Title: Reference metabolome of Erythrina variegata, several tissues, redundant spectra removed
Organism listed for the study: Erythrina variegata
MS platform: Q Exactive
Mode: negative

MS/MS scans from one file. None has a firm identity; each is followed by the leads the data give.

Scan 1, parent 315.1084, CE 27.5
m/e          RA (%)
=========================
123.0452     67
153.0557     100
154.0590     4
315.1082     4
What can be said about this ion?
[M-H]- of C14H20O8; a weak lead is Cimidahurinine, OCCc1ccc(O)c(OC2OC(CO)C(O)C(O)C2O)c1 or something close to it. Likely class: Organooxygen compounds. Confidence 0.51.
Candidates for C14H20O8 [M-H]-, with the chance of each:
- 2-Hydroxy-4-(2-hydroxyethyl)phenyl-beta-D-glucopyranoside, OCCc1ccc(OC2OC(CO)C(O)C(O)C2O)c(O)c1, p=10%
- Cimidahurinine, OCCc1ccc(O)c(OC2OC(CO)C(O)C(O)C2O)c1, p=5%
- not listed, p=85%
Annotated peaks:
- 315.1082 precursor
- 153.0557 C8H9O3-
- 123.0452 C7H7O2-

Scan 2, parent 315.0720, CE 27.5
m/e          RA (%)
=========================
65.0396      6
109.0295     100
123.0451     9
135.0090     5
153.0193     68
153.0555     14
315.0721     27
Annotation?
[M-H]- of C13H16O9; a weak lead is 2,3-dihydroxybenzoic acid 3-O-glucoside, O=C(O)c1cccc(OC2OC(CO)C(O)C(O)C2O)c1O or something close to it. Likely class: Organooxygen compounds. Confidence 0.51.
Candidates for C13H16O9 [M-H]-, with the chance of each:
- 2,3-dihydroxybenzoic acid 3-O-glucoside, O=C(O)c1cccc(OC2OC(CO)C(O)C(O)C2O)c1O, p=18%
- Protocatechuic acid 3-glucoside, O=C(O)c1ccc(O)c(OC2OC(CO)C(O)C(O)C2O)c1, p=9%
- Protocatechuic acid 4-O-beta-glucoside, O=C(O)c1ccc(OC2OC(CO)C(O)C(O)C2O)c(O)c1, p=6%
- not listed, p=67%
Annotated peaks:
- 315.0721 precursor
- 153.0555 C8H9O3-
- 153.0193 C7H5O4-
- 123.0451 C7H7O2-
- 109.0295 C6H5O2-
- 65.0396 C5H5-

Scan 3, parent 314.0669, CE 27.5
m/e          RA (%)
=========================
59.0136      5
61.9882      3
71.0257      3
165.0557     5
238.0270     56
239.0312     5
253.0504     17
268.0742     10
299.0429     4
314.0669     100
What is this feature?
Best ion formula, uncertain: C16H12NO6-. Confidence 0.87.
Candidates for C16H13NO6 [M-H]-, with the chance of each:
- ethyl 2-(2-nitrobenzo[e][1]benzofuran-7-yl)oxyacetate, CCOC(=O)COc1ccc2c(ccc3oc([N+](=O)[O-])cc32)c1, p=11%
- ethyl 2-(2-nitrobenzo[e][1]benzofuran-6-yl)oxyacetate, CCOC(=O)COc1cccc2c1ccc1oc([N+](=O)[O-])cc12, p=6%
- not listed, p=83%
Annotated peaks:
- 314.0669 precursor
- 253.0504 C15H9O4-
- 59.0136 C2H3O2-

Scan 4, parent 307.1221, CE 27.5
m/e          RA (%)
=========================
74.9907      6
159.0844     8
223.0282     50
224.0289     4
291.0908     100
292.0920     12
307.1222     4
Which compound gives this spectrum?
Tentative formulas, best first: C13H23O6S- (score 0.68, explains 83%); C16H20ClN2O2- (score 0.32, explains 55%). Top candidate: [M-H]- of C13H24O6S. Under C13H23O6S-: fragment formulas: 291.0908 C12H19O6S-, 223.0282 C7H11O6S-, 159.0844 C8H15OS-, 74.9907 C2H3OS-.

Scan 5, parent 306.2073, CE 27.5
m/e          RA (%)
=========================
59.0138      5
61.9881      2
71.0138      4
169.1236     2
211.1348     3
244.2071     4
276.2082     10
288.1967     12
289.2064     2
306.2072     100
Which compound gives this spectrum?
Best ion formula, uncertain: C18H28NO3-. Confidence 0.79.
Annotated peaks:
- 306.2072 precursor
- 288.1967 C18H26NO2-
- 244.2071 C17H26N-
- 211.1348 C12H19O3-
- 169.1236 C10H17O2-
- 71.0138 C3H3O2-
- 59.0138 C2H3O2-

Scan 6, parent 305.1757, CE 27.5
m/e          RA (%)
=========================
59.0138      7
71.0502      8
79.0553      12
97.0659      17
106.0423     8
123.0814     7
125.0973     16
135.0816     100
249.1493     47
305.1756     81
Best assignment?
A weak lead: FA 18:5;O2, C18H26O4, [M-H]-. Confidence 0.51.
Annotated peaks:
- 305.1756 precursor
- 249.1493 C15H21O3-
- 135.0816 C9H11O-
- 125.0973 C8H13O-
- 123.0814 C8H11O-
- 97.0659 C6H9O-
- 79.0553 C6H7-
- 71.0502 C4H7O-
- 59.0138 C2H3O2-

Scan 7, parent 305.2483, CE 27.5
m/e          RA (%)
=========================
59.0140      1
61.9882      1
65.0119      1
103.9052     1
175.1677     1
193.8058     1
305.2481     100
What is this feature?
Best ion formula, uncertain: C20H33O2-.

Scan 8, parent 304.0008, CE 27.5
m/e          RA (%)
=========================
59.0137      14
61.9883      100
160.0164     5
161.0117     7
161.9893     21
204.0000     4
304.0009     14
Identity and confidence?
Fragments with one fitting formula: 59.0137 C2H3O2-.

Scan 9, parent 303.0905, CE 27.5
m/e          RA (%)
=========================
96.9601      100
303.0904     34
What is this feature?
Best ion formula, uncertain: C13H19O6S-. Confidence 0.81.
Annotated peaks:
- 303.0904 precursor
- 96.9601 HO4S-

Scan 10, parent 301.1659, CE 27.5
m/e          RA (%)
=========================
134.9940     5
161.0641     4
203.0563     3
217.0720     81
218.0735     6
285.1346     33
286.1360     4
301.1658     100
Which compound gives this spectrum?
Tentative formulas, best first: C15H25O6- (score 0.84, explains 64%). Top candidate: [M-H]- of C15H26O6. Under C15H25O6-: assigned ions: 285.1346 C14H21O6-, 217.0720 C9H13O6-, 134.9940 C3H3O6-.

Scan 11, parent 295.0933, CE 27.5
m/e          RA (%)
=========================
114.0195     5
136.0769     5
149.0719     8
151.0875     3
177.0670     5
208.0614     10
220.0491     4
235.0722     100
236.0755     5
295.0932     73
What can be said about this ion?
Best ion formula, uncertain: C13H15N2O6-. Confidence 0.65.
Annotated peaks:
- 295.0932 precursor
- 235.0722 C11H11N2O4-
- 208.0614 C10H10NO4-
- 177.0670 C9H9N2O2-
- 149.0719 C8H9N2O-
- 136.0769 C8H10NO-
- 114.0195 C4H4NO3-

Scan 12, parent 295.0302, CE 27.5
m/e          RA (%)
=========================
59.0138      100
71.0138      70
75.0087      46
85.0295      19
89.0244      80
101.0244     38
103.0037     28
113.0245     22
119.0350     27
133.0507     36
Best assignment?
Best ion formula, uncertain: C9H11O11-. Confidence 0.69.
Candidates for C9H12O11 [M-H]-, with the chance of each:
- O=COC1OC(OC(C(=O)O)C(=O)O)C(O)C(O)C1O, p=14%
- O=C(O)C1OC(C(O)(C(=O)O)C(=O)O)C(O)C(O)C1O (in silico), p=3%
- not listed, p=83%
Annotated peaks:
- 133.0507 C5H9O4-
- 119.0350 C4H7O4-
- 113.0245 C5H5O3-
- 103.0037 C3H3O4-
- 101.0244 C4H5O3-
- 89.0244 C3H5O3-
- 85.0295 C4H5O2-
- 75.0087 C2H3O3-
- 71.0138 C3H3O2-
- 59.0138 C2H3O2-

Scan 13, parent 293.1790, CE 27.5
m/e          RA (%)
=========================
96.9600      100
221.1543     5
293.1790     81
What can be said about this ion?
[M-H]- of C14H30O4S; a weak lead is Myristyl sulfate, CCCCCCCCCCCCCCOS(=O)(=O)O or something close to it. Likely class: Organic sulfuric acids and derivatives. Confidence 0.51.
Candidates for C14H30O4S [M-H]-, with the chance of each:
- Myristyl sulfate, CCCCCCCCCCCCCCOS(=O)(=O)O, p=51%
- sodium-tetradecyl-sulfate, CCCCC(CC)CCC(CC(C)C)OS(=O)(=O)O, p=11%
- not listed, p=38%
Annotated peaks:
- 293.1790 precursor
- 221.1543 C14H21O2-
- 96.9600 HO4S-

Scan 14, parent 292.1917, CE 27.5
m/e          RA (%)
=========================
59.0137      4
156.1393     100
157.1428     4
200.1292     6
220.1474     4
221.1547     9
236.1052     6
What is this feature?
[M-H]- of C17H27NO3, probably Nonivamide, CCCCCCCCC(=O)NCc1ccc(O)c(OC)c1. Likely class: Phenols. Confidence 0.74.
Candidates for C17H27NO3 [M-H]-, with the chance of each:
- Nonivamide, CCCCCCCCC(=O)NCc1ccc(O)c(OC)c1, p=74%
- Nordihydrocapsaicin, COc1cc(CNC(=O)CCCCCC(C)C)ccc1O, p=16%
- not listed, p=10%
Annotated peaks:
- 221.1547 C14H21O2-
- 200.1292 C10H18NO3-
- 156.1393 C9H18NO-

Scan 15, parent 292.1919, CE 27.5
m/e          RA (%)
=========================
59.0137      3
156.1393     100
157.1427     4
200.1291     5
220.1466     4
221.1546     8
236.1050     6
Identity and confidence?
[M-H]- of C17H27NO3, probably Nonivamide, CCCCCCCCC(=O)NCc1ccc(O)c(OC)c1. Confidence 0.74.
Candidates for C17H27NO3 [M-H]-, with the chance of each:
- Nonivamide, CCCCCCCCC(=O)NCc1ccc(O)c(OC)c1, p=74%
- Nordihydrocapsaicin, COc1cc(CNC(=O)CCCCCC(C)C)ccc1O, p=16%
- not listed, p=10%
Annotated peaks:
- 221.1546 C14H21O2-
- 200.1291 C10H18NO3-
- 156.1393 C9H18NO-

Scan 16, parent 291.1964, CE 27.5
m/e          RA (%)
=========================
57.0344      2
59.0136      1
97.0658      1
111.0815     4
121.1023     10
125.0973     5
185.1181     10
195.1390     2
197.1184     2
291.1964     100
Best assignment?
Probably FA 18:4;O, C18H28O3, as [M-H]-. Confidence 0.79.
Annotated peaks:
- 291.1964 precursor
- 197.1184 C11H17O3-
- 195.1390 C12H19O2-
- 185.1181 C10H17O3-
- 125.0973 C8H13O-
- 121.1023 C9H13-
- 111.0815 C7H11O-
- 97.0658 C6H9O-
- 59.0136 C2H3O2-
- 57.0344 C3H5O-

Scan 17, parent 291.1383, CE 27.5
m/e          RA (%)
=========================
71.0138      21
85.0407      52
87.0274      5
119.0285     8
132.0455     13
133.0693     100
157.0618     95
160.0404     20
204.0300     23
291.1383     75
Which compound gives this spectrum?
Tentative formulas, best first: C12H23N2O4S- (score 0.59, explains 86%). Top candidate: [M-H]- of C12H24N2O4S. Under C12H23N2O4S-: main product ions: 160.0404 C9H6NO2-, 157.0618 C6H9N2O3-, 133.0693 C6H13OS-, 132.0455 C8H6NO-, 119.0285 C3H7N2OS-, 87.0274 C4H7S-, 85.0407 C3H5N2O-, 71.0138 C3H3O2-.

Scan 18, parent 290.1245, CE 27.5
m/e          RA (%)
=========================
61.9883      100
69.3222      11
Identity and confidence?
Best ion formula, uncertain: C12H20NO7-. Confidence 0.87.

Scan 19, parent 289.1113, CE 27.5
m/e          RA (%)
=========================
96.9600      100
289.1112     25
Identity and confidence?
The ion is C13H21O5S-. Confidence 1.00.
Annotated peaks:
- 289.1112 precursor
- 96.9600 HO4S-

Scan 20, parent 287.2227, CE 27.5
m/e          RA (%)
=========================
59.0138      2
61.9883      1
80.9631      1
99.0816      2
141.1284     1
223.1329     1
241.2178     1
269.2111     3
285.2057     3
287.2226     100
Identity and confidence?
The ion is C16H31O4-.

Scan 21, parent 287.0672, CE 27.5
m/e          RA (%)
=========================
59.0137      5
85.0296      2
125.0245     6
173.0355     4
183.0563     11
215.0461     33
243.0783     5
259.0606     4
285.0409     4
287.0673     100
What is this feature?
Best ion formula, uncertain: C14H11N2O5-. Confidence 0.77.
Annotated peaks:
- 287.0673 precursor
- 243.0783 C13H11N2O3-
- 215.0461 C11H7N2O3-
- 183.0563 C11H7N2O-
- 173.0355 C9H5N2O2-
- 125.0245 C6H5O3-
- 85.0296 C4H5O2-
- 59.0137 C2H3O2-

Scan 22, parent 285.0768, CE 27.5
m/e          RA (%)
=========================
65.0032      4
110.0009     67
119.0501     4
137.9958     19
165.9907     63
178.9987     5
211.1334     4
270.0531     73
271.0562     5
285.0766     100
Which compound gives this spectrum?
Likely Dihydrooroxylin A, COc1c(O)cc2c(c1O)C(=O)CC(c1ccccc1)O2 or a close isomer (C16H14O5, [M-H]-). Likely class: Flavonoids. Confidence 0.89.
Candidates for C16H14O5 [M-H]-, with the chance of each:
- Dihydrooroxylin A, COc1c(O)cc2c(c1O)C(=O)CC(c1ccccc1)O2, p=28%
- Dihydrowogonin, COc1c(O)cc(O)c2c1OC(c1ccccc1)CC2=O, p=5%
- not listed, p=67%
Annotated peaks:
- 285.0766 precursor
- 270.0531 C15H10O5-•
- 119.0501 C8H7O-
- 65.0032 C4HO-

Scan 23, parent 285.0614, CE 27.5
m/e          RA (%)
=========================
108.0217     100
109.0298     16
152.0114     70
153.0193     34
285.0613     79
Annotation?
[M-H]- of C12H14O8; a weak lead is O=C(O)c1cc(OC2OCC(O)C(O)C2O)ccc1O or something close to it. Likely class: Organooxygen compounds. Confidence 0.53.
Candidates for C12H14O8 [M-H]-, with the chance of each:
- O=C(O)c1cc(OC2OCC(O)C(O)C2O)ccc1O, p=41%
- 2,3-dihydroxybenzoic acid, O=C(O)c1cccc(OC2OCC(O)C(O)C2O)c1O, p=4%
- not listed, p=55%
Annotated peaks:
- 285.0613 precursor
- 153.0193 C7H5O4-
- 152.0114 C7H4O4-•
- 109.0298 C6H5O2-
- 108.0217 C6H4O2-•

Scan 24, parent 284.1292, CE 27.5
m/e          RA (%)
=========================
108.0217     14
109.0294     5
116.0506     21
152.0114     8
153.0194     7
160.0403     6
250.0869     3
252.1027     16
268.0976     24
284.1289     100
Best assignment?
Tentatively Erysopine, COC1C=CC2=CCN3CCc4cc(O)c(O)cc4C23C1 (C17H19NO3, [M-H]-). Confidence 0.65.
Candidates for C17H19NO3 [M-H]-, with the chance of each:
- Erysopine, COC1C=CC2=CCN3CCc4cc(O)c(O)cc4C23C1, p=65%
- Erysonine, COc1cc2c(cc1O)CCN1CC=C3C=CC(O)CC321, p=5%
- not listed, p=30%
Annotated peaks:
- 284.1289 precursor
- 268.0976 C16H14NO3-
- 252.1027 C16H14NO2-
- 250.0869 C16H12NO2-
- 160.0403 C9H6NO2-
- 116.0506 C8H6N-
- 109.0294 C6H5O2-
- 108.0217 C6H4O2-•

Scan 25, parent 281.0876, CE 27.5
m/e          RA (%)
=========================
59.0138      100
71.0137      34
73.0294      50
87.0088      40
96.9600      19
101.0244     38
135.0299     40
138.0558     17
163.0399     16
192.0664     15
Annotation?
C10H17O9-; most likely C10H18O9 as [M-H]-. No structure assigned. Confidence 0.81.
Candidates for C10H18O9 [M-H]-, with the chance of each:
- OCC1OC(OC2OC(CO)C(O)C2O)C(O)C1O, p=14%
- OCC1OC(OC2OCC(O)C(O)C2O)C(O)C1O, p=13%
- not listed, p=73%
Annotated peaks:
- 163.0399 C9H7O3-
- 135.0299 C4H7O5-
- 101.0244 C4H5O3-
- 87.0088 C3H3O3-
- 73.0294 C3H5O2-
- 71.0137 C3H3O2-
- 59.0138 C2H3O2-

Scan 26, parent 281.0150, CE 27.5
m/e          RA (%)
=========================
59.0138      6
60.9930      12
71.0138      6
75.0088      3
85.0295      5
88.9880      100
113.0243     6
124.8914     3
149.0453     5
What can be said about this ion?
C8H9O11-; most likely C8H10O11 as [M-H]-. No structure assigned. Confidence 0.81.
Annotated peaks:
- 149.0453 C5H9O5-
- 113.0243 C5H5O3-
- 88.9880 C2HO4-
- 85.0295 C4H5O2-
- 71.0138 C3H3O2-
- 60.9930 CHO3-
- 59.0138 C2H3O2-

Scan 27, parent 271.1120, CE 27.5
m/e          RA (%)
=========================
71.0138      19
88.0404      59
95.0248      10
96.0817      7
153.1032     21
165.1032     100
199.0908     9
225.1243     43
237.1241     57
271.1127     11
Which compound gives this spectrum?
C12H19N2O3S-; most likely C12H20N2O3S as [M-H]-. No structure assigned. Confidence 0.73.
Annotated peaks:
- 271.1127 precursor
- 237.1241 C12H17N2O3-
- 225.1243 C11H17N2O3-
- 199.0908 C9H15N2OS-
- 165.1032 C9H13N2O-
- 153.1032 C8H13N2O-
- 96.0817 C6H10N-
- 95.0248 C4H3N2O-
- 88.0404 C3H6NO2-
- 71.0138 C3H3O2-

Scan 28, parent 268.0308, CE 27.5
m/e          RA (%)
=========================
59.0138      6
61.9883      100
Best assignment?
Fragments with one fitting formula: 59.0138 C2H3O2-. Tentative formulas, best first: C7H10NO10- (score 0.77, explains 48%).

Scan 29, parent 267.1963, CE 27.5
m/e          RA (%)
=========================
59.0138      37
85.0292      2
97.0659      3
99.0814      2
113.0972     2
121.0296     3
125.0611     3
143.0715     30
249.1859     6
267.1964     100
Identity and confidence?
A weak lead: FA 16:2;O, C16H28O3, [M-H]-. Confidence 0.65.
Annotated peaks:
- 267.1964 precursor
- 249.1859 C16H25O2-
- 143.0715 C7H11O3-
- 125.0611 C7H9O2-
- 121.0296 C7H5O2-
- 113.0972 C7H13O-
- 99.0814 C6H11O-
- 97.0659 C6H9O-
- 85.0292 C4H5O2-
- 59.0138 C2H3O2-

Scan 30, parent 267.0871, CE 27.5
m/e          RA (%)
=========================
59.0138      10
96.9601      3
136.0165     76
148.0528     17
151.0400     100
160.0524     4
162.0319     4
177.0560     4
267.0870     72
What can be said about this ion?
Tentatively COc1cc(C2OCC3(O)C(O)OCC23)ccc1O (C13H16O6, [M-H]-). Confidence 0.65.
Candidates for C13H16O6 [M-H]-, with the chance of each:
- COc1cc(C2OCC3(O)C(O)OCC23)ccc1O, p=65%
- COc1cc(C2OCC3C(O)OCC23O)ccc1O (in silico), p=3%
- not listed, p=32%
Annotated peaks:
- 267.0870 precursor
- 151.0400 C8H7O3-
- 148.0528 C9H8O2-•
- 136.0165 C7H4O3-•
- 59.0138 C2H3O2-

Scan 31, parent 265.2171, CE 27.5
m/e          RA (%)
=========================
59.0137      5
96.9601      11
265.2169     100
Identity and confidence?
The ion is C17H29O2-.

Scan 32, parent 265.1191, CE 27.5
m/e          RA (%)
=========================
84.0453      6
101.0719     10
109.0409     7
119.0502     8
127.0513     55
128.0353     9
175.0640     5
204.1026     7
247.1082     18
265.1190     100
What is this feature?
Tentatively gamma-glutamyltyramine, NC(CCC(=O)NCCc1ccc(O)cc1)C(=O)O (C13H18N2O4, [M-H]-). Likely class: Carboxylic acids and derivatives. Confidence 0.66.
Candidates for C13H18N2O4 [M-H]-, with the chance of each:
- gamma-glutamyltyramine, NC(CCC(=O)NCCc1ccc(O)cc1)C(=O)O, p=66%
- NC(CCC(=O)O)C(=O)NC1CCCc2occc21, p=3%
- not listed, p=31%
Annotated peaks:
- 265.1190 precursor
- 247.1082 C13H15N2O3-
- 204.1026 C12H14NO2-
- 128.0353 C5H6NO3-
- 127.0513 C5H7N2O2-
- 119.0502 C8H7O-
- 109.0409 C5H5N2O-
- 101.0719 C4H9N2O-
- 84.0453 C4H6NO-

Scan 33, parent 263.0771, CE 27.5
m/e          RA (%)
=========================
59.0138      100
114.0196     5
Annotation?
C10H15O8-; most likely C10H16O8 as [M-H]-. No structure assigned. Confidence 0.81.
Candidates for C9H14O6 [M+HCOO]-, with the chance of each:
- triacetin, CC(=O)OCC(COC(C)=O)OC(C)=O, p=11%
- not listed, p=89%
Annotated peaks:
- 59.0138 C2H3O2-

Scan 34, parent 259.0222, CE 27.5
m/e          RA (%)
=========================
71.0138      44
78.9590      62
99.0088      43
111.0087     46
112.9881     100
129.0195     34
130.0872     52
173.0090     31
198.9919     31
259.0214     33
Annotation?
Losses from the precursor: C6H12O6 to 78.9590. Fragments with one fitting formula: 129.0195 C5H5O4-, 111.0087 C5H3O3-, 99.0088 C4H3O3-, 71.0138 C3H3O2-.
